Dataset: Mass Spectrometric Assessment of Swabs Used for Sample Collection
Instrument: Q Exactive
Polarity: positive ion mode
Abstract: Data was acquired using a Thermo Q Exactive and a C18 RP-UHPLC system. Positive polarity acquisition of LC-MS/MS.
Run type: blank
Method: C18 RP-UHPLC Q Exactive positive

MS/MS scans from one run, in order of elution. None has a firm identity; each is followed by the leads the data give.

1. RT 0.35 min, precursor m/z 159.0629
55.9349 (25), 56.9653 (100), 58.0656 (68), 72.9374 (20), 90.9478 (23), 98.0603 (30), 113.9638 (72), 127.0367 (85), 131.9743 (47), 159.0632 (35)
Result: Neutral losses: CH4O to 127.0367.

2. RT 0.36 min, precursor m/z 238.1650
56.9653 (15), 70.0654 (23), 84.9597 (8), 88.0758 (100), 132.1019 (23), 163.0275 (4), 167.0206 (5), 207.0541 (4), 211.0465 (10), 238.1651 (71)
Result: C10H24NO5+; most likely C10H23NO5 as [M+H]+. No structure assigned. This scan alone may not settle the call. (p = 0.93).
Peak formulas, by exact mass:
70.0654 C4H8N+
88.0758 C4H10NO+
132.1019 C6H14NO2+
238.1651 C10H24NO5+ precursor
Chance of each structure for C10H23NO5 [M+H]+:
OCCNCCOCCOCCOCCO 0.32
something else 0.68

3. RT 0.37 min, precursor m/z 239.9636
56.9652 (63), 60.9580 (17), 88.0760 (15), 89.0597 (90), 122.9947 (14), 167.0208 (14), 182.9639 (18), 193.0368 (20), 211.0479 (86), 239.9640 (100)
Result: No annotation.

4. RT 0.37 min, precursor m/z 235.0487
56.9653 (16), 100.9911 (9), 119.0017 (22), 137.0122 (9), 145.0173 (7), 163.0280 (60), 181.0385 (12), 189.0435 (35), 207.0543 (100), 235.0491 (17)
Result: Likely metal adduct ion. (p = 0.90)

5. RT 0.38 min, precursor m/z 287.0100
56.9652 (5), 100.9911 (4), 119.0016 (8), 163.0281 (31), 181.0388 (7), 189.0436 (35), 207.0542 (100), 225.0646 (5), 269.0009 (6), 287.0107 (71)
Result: Likely metal adduct ion. (p = 0.62)

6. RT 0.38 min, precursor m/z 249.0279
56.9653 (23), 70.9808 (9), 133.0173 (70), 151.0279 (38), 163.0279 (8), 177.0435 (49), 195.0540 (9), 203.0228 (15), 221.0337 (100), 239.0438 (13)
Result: Probably not a sample metabolite as such: calcium adduct ion, CaC7H13O7+. (p = 0.90)

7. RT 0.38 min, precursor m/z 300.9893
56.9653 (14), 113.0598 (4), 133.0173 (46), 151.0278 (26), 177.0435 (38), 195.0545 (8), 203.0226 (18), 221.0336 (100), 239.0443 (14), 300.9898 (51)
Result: Probably not a sample metabolite as such: calcium adduct ion, CaC6H13O9S+. (p = 0.56)

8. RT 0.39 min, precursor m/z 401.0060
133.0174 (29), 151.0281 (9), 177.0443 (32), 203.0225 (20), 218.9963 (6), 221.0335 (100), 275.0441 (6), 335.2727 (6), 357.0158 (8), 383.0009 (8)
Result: Likely metal adduct ion. (p = 0.55)

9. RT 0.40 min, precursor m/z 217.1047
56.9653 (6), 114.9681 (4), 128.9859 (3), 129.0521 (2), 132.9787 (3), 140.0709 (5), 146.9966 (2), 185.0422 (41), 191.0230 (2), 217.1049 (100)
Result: Best ion formula, uncertain: C8H18NaO5+.

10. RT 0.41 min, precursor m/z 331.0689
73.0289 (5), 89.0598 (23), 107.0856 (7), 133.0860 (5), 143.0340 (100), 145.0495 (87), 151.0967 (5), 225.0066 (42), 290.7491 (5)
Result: C10H19O10S+; most likely C10H18O10S as [M+H]+. No structure assigned. (p = 0.89).
Peak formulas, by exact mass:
73.0289 C3H5O2+
89.0598 C4H9O2+
107.0856 C8H11+
143.0340 C6H7O4+
145.0495 C6H9O4+
151.0967 C6H15O4+
225.0066 C6H9O7S+
Chance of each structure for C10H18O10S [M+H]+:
O=C(CC(C(=O)O)S(=O)(=O)O)OCCOCCOCCO 0.27
O=C(O)CC(C(=O)OCCOCCOCCO)S(=O)(=O)O (in silico) 0.13
something else 0.60

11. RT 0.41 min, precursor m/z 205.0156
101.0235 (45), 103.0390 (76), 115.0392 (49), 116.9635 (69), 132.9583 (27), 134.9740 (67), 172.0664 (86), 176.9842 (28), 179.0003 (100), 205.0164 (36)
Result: Probably not a sample metabolite as such: iron adduct ion, FeC6H13O4+. (p = 0.93)

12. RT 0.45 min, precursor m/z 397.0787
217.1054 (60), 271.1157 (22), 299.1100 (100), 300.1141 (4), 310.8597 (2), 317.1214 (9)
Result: Best ion formula, uncertain: C12H22NaO11S+. (p = 0.50).
Peak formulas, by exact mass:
217.1054 C8H18NaO5+
271.1157 C11H20NaO6+
299.1100 C12H20NaO7+ (loss of H2O4S)
317.1214 C12H22NaO8+ (loss of SO3)
Chance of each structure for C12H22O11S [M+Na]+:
O=C(O)CC(C(=O)OCCOCCOCCOCCO)S(=O)(=O)O (in silico) 0.10
something else 0.90

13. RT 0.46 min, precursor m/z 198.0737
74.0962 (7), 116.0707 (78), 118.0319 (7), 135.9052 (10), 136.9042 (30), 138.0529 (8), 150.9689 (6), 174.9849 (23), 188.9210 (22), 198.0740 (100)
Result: C7H13NNaO4+; most likely C7H13NO4 as [M+Na]+. No structure assigned. Another ion of the same compound would help confirm this. (p = 0.87).
Peak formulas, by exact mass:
74.0962 C4H12N+
116.0707 C5H10NO2+ (loss of C2H3NaO2)
138.0529 C5H9NNaO2+ (loss of C2H4O2)
198.0740 C7H13NNaO4+ precursor

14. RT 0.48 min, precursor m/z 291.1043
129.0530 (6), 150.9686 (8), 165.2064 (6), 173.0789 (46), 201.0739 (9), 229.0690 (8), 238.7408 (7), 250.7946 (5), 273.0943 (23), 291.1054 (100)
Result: Neutral losses: H2O to 273.0943. Ranked ion formulas (unconfirmed): C10H20NaO8+ (score 0.73, explains 54%). The first would be C10H20O8 as [M+Na]+. Assuming C10H20NaO8+: fragments: 273.0943 C10H18NaO7+, 229.0690 C8H14NaO6+, 201.0739 C7H14NaO5+, 173.0789 C6H14NaO4+, 129.0530 C4H10NaO3+.

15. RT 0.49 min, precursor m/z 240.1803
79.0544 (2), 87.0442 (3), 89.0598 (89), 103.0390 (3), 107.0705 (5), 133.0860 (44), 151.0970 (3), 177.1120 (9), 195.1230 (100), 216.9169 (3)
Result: Likely 3,6,9,12-Tetraoxatetradecan-1-ol, CCOCCOCCOCCOCCO (C10H22O5, [M+NH4]+). Likely class: Organooxygen compounds. (p = 0.73).
Peak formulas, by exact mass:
89.0598 C4H9O2+
107.0705 C4H11O3+
195.1230 C8H19O5+ (loss of C2H7N)
Chance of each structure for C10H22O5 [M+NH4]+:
3,6,9,12-Tetraoxatetradecan-1-ol, CCOCCOCCOCCOCCO 0.73
something else 0.27

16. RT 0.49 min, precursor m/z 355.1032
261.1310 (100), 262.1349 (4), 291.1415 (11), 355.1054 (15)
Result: C11H24NaO9S+; most likely C11H24O9S as [M+Na]+. No structure assigned. (p = 0.82).
Peak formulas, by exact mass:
261.1310 C10H22NaO6+ (loss of CH2O3S)
291.1415 C11H24NaO7+ (loss of O2S)
355.1054 C11H24NaO9S+ precursor
Chance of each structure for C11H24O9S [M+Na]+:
O=S(O)OCOCCOCCOCCOCCOCCO (in silico) 0.14
something else 0.86

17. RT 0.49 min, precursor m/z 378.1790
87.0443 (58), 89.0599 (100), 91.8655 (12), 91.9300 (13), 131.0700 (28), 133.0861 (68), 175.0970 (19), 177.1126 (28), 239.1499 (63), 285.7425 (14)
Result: Fragments with one fitting formula: 89.0599 C4H9O2+, 87.0443 C4H7O2+.

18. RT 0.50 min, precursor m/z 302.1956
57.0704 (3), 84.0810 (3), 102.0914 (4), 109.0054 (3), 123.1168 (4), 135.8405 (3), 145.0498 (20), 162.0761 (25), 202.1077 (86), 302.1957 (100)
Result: Likely CC1(C)CC(O)CC(C)(C)N1CCOC(=O)CCC(=O)O (C15H27NO5, [M+H]+). (p = 0.73).
Peak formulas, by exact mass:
102.0914 C5H12NO+
123.1168 C9H15+
145.0498 C6H9O4+
162.0761 C6H12NO4+
202.1077 C9H16NO4+
302.1957 C15H28NO5+ precursor
Chance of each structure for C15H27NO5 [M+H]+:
CC1(C)CC(O)CC(C)(C)N1CCOC(=O)CCC(=O)O 0.73
something else 0.27

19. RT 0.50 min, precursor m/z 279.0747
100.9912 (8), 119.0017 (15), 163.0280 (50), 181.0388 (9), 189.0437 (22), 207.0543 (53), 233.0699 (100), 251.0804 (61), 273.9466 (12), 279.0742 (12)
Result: Likely metal adduct ion. (p = 0.60)

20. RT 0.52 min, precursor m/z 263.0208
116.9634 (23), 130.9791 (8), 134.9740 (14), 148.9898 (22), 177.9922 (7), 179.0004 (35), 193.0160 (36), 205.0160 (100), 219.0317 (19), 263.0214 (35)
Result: Probably not a sample metabolite as such: iron adduct ion, FeC8H15O6+. (p = 0.93)

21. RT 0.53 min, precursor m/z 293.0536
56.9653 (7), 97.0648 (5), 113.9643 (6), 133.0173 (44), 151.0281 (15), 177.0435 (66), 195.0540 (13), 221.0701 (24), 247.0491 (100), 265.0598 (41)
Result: Probably not a sample metabolite as such: calcium adduct ion, CaC9H17O8+. (p = 0.74)

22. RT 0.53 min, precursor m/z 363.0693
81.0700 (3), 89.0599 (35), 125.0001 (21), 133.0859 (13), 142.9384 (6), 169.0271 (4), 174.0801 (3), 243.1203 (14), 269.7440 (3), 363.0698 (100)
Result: Fragments with one fitting formula: 89.0599 C4H9O2+, 81.0700 C6H9+.

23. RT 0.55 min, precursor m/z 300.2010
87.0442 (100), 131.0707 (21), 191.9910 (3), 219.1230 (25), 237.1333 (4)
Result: Tentatively Hexaethylene glycol, OCCOCCOCCOCCOCCOCCO or a related isomer (C12H26O7, [M+NH4]+). (p = 0.61).
Peak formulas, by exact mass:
87.0442 C4H7O2+
131.0707 C6H11O3+
219.1230 C10H19O5+ (loss of C2H11NO2)
237.1333 C10H21O6+ (loss of C2H9NO)
Chance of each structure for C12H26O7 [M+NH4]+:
Hexaethylene glycol, OCCOCCOCCOCCOCCOCCO 0.30
something else 0.70

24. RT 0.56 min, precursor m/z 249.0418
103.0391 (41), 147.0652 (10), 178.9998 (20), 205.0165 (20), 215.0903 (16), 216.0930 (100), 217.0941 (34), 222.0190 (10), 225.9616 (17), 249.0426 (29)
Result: Fragments with one fitting formula: 103.0391 C4H7O3+.

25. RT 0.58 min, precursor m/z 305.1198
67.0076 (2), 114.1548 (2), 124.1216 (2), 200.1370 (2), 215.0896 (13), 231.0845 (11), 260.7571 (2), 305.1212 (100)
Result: Ranked ion formulas (unconfirmed): C17H21O3S+ (score 0.17, explains 49%).

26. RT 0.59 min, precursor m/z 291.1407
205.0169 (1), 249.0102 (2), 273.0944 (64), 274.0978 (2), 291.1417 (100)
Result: Best ion formula, uncertain: C11H24NaO7+. Another ion of the same compound would help confirm this.

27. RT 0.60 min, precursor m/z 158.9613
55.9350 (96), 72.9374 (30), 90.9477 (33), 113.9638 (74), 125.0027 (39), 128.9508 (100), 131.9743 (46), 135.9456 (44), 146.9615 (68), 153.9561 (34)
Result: Likely inorganic or metal-containing ion. (p = 0.80)

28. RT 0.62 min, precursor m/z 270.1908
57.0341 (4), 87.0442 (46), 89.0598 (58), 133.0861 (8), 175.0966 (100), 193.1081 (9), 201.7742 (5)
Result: Best ion formula, uncertain: C11H28NO6+. (p = 0.61).
Peak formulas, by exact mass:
57.0341 C3H5O+
87.0442 C4H7O2+
89.0598 C4H9O2+
175.0966 C8H15O4+ (loss of C3H13NO2)
193.1081 C8H17O5+ (loss of C3H11NO)

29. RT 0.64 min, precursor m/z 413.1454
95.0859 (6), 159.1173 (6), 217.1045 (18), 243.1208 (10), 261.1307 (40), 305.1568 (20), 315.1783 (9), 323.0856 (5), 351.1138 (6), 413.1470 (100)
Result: Fragments with one fitting formula: 159.1173 C12H15+, 95.0859 C7H11+.

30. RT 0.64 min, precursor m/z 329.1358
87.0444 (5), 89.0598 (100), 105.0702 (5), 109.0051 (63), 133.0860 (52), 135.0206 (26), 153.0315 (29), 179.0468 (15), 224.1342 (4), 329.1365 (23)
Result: Ranked ion formulas (unconfirmed): C12H26O8P+ (score 0.66, explains 83%); C17H22NaO5+ (score 0.24, explains 83%). The first would be C12H25O8P as [M+H]+. Assuming C12H26O8P+: fragment formulas: 179.0468 C6H12O4P+, 153.0315 C4H10O4P+, 135.0206 C4H8O3P+, 109.0051 C2H6O3P+, 105.0702 C8H9+, 89.0598 C4H9O2+, 87.0444 C4H7O2+.

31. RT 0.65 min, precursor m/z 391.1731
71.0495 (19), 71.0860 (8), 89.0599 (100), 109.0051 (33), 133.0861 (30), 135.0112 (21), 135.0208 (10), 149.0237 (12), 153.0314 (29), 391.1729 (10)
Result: Fragments with one fitting formula: 89.0599 C4H9O2+, 71.0860 C5H11+, 71.0495 C4H7O+. Ranked ion formulas (unconfirmed): C19H28NaO7+ (score 0.30, explains 79%).

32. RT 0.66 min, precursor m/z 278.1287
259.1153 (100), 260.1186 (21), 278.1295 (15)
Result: Best ion formula, uncertain: C10H22NaO7+. The selected precursor is its M+1 isotope peak. (p = 0.58)

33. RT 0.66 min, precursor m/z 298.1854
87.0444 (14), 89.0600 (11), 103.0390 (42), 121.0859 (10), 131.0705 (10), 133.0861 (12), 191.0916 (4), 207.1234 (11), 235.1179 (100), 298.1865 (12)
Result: C12H28NO7+; most likely C12H24O7 as [M+NH4]+. No structure assigned. (p = 0.89).
Peak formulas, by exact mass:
87.0444 C4H7O2+
89.0600 C4H9O2+
103.0390 C4H7O3+
121.0859 C5H13O3+
131.0705 C6H11O3+
207.1234 C9H19O5+ (loss of C3H9NO2)
235.1179 C10H19O6+ (loss of C2H9NO)
298.1865 C12H28NO7+ precursor

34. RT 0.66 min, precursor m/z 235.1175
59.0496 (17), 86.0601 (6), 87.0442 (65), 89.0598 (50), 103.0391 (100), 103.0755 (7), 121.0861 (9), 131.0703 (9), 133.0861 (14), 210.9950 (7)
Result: C10H19O6+; most likely C10H18O6 as [M+H]+. No structure assigned. (p = 0.71).
Peak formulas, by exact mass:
59.0496 C3H7O+
87.0442 C4H7O2+
89.0598 C4H9O2+
103.0391 C4H7O3+
103.0755 C5H11O2+
121.0861 C5H13O3+
131.0703 C6H11O3+
Chance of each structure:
O=C1COCCOCCOCCOCCO1 as [M+H]+ (in silico) 0.12
O=C(CO)OCCOCCOCCOCCO as [M+H-H2O]+ 0.05
something else 0.83
